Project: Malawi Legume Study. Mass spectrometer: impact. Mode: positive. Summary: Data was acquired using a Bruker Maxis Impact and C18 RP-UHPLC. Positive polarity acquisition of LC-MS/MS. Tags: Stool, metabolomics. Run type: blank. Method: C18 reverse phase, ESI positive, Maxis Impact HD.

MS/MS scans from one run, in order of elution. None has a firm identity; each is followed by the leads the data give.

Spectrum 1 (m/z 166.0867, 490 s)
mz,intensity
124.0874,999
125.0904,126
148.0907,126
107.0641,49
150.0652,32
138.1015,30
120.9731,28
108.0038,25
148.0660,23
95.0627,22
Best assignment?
Tentative formulas, best first: C9H12NO2+ 0.36. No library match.

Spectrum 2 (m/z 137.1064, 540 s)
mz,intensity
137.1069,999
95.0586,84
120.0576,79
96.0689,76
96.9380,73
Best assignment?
Best ion formula, uncertain: C8H13N2+. A better scan would help confirm this.

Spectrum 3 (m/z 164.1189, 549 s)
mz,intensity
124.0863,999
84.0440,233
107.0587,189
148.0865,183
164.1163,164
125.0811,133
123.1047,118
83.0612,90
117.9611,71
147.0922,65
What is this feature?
C9H14N3+; most likely C9H13N3 as [M+H]+. No structure assigned.
Peaks: 148.0865 C8H10N3+ loss of CH4; 147.0922 C9H11N2+ loss of NH3; 124.0863 C6H10N3+ loss of C3H4; 83.0612 C4H7N2+ loss of C5H7N

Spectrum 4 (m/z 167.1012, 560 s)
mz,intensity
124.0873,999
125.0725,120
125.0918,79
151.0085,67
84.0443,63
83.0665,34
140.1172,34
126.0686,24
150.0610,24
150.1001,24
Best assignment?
C8H12N3O+; most likely C8H11N3O as [M+H]+. No structure assigned. Class: Organonitrogen compounds. The selected precursor is its M+1 isotope peak.

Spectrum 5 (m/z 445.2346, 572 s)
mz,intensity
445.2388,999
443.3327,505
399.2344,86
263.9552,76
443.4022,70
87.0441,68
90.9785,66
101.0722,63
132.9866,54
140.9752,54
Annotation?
Low-mass fragments fit 101.0722 C4H9N2O+, 87.0441 C4H7O2+. Formula: undetermined. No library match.

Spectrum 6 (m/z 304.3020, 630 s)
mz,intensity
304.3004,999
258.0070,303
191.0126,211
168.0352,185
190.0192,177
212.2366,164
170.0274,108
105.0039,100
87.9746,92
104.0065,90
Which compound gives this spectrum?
Best ion formula, uncertain: C21H38N+. A better scan would help confirm this.
